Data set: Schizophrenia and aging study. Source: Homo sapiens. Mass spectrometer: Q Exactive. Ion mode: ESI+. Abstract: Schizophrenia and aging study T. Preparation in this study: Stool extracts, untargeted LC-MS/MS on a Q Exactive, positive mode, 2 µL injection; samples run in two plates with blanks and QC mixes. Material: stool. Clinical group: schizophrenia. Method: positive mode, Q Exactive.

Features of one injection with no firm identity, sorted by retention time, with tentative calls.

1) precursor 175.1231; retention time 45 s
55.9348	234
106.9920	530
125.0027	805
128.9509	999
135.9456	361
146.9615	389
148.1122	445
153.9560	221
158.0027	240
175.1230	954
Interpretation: Ion formula C11H15N2+; adduct and structure open. May be an in-source fragment. Some main peaks are unassigned, so the spectrum may be mixed.

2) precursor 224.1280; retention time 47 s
121.0285	78	C7H5O2+
165.0546	999	C9H9O3+ (loss of C3H9N)
166.0580	109
194.1403	65
224.1280	120	C12H18NO3+ precursor
Interpretation: Ion formula C12H18NO3+; adduct and structure open. This scan alone may not settle the call.

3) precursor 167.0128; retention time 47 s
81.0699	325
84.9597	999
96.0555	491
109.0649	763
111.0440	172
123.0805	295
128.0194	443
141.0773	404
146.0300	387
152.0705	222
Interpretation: Likely inorganic or metal-containing ion. This scan alone may not settle the call.

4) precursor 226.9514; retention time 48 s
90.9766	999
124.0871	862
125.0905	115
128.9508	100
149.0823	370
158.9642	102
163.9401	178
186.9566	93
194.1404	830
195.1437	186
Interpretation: Likely inorganic or metal-containing ion. This scan alone may not settle the call.

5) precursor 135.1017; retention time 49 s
55.9348	102
72.9373	64
73.0650	999	C4H9O+ from *CCOCC
74.0685	66
89.0597	123	C4H9O2+ (loss of C2H6O)
90.9476	126
91.0543	261
107.0857	53
116.9821	53
126.9554	52
Interpretation: Likely 2-(2-Ethoxyethoxy)ethanol, CCOCCOCCO (C6H14O3, [M+H]+).
Possible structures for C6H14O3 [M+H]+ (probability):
2-(2-Ethoxyethoxy)ethanol, CCOCCOCCO 0.80
other 0.20

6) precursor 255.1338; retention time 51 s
84.0809	191	C5H10N+
94.0651	97	C6H8N+
148.1122	819	C10H14N+
149.1155	76
150.0915	100	C9H12NO+
158.0964	138	C11H12N+ (loss of CH7NO4)
160.0755	90	C10H10NO+ (loss of C2H9NO3)
175.1231	999	C11H15N2+ (loss of CH4O4)
176.1266	146
255.1337	72	C12H19N2O4+ precursor
Interpretation: Tentatively pyrraline, NC(CCCCn1c(C=O)ccc1CO)C(=O)O (C12H18N2O4, [M+H]+).
Possible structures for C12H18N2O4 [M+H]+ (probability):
pyrraline, NC(CCCCn1c(C=O)ccc1CO)C(=O)O 0.68
NC(CCCCc1cc(CO)[nH]c1C=O)C(=O)O 0.04
other 0.28

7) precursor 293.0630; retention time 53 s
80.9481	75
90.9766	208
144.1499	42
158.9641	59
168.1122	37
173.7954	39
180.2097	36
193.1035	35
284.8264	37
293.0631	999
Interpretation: Likely inorganic or metal-containing ion.

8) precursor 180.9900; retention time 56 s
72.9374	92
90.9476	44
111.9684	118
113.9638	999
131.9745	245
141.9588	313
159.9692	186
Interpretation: Likely inorganic or metal-containing ion.

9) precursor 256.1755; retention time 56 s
58.0656	48
89.0597	999	C4H9O2+ from *CCOCCO
90.0630	52
133.0861	606	C6H13O3+ from *CCOCCOCCO
134.0968	53
151.0967	43	C6H15O4+ from *OCCOCCOCCO
152.0568	117
177.1121	95	C8H17O4+ from *CCOCCOCCOCCO
239.1488	612	C10H23O6+ (loss of NH3)
240.1522	56
Interpretation: Likely pentaethylene glycol, OCCOCCOCCOCCOCCO (C10H22O6, [M+NH4]+).
Possible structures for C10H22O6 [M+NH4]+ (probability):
pentaethylene glycol, OCCOCCOCCOCCOCCO 0.89
other 0.11

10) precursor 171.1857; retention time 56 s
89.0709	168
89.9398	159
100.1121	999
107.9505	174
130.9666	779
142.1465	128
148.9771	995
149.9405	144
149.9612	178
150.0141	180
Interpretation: Best ion formula, uncertain: C10H23N2+. This scan alone may not settle the call. Some main peaks are unassigned, so the spectrum may be mixed.

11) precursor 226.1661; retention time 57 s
71.0608	45	C3H7N2+
90.9766	444
110.0713	694	C5H8N3+
135.0667	183
163.0980	41	C8H11N4+ (loss of C2H9NO)
163.9404	59
180.1245	999	C8H14N5+ (loss of C2H6O)
181.1283	55
226.1664	53	C10H20N5O+ precursor
Interpretation: Ion C10H20N5O+, likely [M+H]+ of C10H19N5O; structure open. This scan alone may not settle the call.

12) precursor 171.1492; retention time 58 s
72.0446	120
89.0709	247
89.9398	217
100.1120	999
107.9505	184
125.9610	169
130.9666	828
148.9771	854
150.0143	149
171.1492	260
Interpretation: Ion C9H19N2O+, likely [M+H]+ of C9H18N2O; structure open. Some main peaks are unassigned, so the spectrum may be mixed.

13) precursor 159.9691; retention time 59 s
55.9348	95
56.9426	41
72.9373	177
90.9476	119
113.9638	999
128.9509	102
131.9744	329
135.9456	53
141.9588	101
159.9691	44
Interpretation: Likely inorganic or metal-containing ion.

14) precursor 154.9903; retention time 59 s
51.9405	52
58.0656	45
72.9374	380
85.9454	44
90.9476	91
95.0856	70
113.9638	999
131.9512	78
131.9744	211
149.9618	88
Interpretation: Likely inorganic or metal-containing ion.

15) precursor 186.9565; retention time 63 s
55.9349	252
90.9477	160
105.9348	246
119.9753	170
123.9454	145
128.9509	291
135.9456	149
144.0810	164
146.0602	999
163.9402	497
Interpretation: Likely inorganic or metal-containing ion.
